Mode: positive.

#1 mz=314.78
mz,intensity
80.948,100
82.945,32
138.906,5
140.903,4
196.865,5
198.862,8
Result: Reads as inorganic or metal-containing ion. Observed at 40 s.

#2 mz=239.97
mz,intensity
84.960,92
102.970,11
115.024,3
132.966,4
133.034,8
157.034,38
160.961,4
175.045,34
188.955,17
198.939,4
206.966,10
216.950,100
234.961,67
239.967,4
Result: Reads as inorganic or metal-containing ion. Observed at 34 s.

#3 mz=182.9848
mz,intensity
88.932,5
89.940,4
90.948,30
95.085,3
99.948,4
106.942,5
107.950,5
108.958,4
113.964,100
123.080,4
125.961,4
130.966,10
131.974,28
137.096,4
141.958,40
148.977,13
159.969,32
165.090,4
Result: Reads as inorganic or metal-containing ion. Observed at 32 s.

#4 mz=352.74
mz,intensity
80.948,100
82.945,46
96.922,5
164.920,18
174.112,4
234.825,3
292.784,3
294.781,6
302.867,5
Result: Reads as inorganic or metal-containing ion. Observed at 39 s.

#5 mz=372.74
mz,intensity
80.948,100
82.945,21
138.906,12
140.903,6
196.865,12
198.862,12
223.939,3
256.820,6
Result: Reads as inorganic or metal-containing ion. Observed at 39 s.

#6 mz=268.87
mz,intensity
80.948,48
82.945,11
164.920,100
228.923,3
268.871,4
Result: Reads as inorganic or metal-containing ion. Observed at 48 s.

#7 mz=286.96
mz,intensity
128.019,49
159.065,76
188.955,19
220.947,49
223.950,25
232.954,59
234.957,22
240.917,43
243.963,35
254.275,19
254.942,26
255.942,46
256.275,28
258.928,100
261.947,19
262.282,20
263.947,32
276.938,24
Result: Reads as inorganic or metal-containing ion. Observed at 35 s.

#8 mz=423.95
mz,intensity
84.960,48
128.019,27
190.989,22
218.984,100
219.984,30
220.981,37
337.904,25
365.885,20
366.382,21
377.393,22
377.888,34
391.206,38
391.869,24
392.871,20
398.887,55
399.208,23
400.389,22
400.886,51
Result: Reads as inorganic or metal-containing ion. Observed at 34 s.

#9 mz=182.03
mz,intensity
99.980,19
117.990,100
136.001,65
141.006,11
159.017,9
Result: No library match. No formula scored well. Observed at 43 s.

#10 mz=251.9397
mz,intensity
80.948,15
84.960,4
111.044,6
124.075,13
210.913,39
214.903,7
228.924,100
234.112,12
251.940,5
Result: Reads as inorganic or metal-containing ion. Observed at 42 s.

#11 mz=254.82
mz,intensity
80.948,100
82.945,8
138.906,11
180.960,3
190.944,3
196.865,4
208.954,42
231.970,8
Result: Reads as inorganic or metal-containing ion. Observed at 38 s.

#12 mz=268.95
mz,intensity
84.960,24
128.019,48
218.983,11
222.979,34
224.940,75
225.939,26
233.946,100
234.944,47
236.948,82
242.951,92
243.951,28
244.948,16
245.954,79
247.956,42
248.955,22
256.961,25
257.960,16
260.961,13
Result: Reads as inorganic or metal-containing ion. Observed at 35 s.

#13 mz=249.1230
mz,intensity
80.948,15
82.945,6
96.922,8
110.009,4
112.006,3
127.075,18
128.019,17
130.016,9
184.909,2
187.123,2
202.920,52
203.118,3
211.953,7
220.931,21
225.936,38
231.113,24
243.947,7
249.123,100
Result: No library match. No formula scored well. Small ions: 127.075 C7H11O2+. Observed at 41 s.

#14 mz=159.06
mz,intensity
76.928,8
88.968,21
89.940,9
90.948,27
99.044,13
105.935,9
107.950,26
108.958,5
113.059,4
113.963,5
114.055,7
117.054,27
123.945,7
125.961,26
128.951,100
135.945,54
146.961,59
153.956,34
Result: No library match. No formula scored well. Observed at 31 s.

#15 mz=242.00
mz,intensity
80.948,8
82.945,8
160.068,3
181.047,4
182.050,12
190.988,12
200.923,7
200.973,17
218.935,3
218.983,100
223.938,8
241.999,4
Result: Reads as inorganic or metal-containing ion. Observed at 36 s.

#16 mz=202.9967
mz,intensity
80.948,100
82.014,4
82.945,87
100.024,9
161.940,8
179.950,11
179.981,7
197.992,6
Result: Reads as inorganic or metal-containing ion. Observed at 37 s.

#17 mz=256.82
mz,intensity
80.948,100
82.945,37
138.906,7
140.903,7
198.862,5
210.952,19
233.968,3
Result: Reads as inorganic or metal-containing ion. Observed at 38 s.

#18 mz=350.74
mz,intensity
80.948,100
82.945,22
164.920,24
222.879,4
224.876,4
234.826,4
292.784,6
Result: Reads as inorganic or metal-containing ion. Observed at 39 s.

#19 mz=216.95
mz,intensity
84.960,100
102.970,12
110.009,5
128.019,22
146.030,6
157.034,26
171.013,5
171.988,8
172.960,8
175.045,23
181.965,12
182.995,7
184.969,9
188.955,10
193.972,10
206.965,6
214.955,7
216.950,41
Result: Reads as inorganic or metal-containing ion. Observed at 34 s.

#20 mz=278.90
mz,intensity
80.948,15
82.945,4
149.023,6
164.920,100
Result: Reads as inorganic or metal-containing ion. Observed at 47 s.

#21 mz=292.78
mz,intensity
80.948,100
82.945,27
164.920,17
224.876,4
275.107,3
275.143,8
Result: Reads as inorganic or metal-containing ion. Observed at 39 s.

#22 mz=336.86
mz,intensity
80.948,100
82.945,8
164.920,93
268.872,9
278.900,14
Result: Reads as inorganic or metal-containing ion. Observed at 43 s.

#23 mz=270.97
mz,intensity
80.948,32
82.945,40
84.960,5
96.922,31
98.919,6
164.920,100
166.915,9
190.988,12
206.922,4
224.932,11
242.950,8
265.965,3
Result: Reads as inorganic or metal-containing ion. Observed at 36 s.

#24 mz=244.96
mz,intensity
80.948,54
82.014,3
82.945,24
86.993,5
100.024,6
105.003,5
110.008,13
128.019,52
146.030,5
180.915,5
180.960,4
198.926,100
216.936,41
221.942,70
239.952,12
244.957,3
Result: Reads as inorganic or metal-containing ion. Observed at 42 s.

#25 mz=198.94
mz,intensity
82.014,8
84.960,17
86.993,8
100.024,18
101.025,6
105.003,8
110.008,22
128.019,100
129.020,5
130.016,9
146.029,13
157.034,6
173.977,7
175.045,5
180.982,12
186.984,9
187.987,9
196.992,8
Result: Reads as inorganic or metal-containing ion. A better scan would help confirm this. Observed at 34 s.
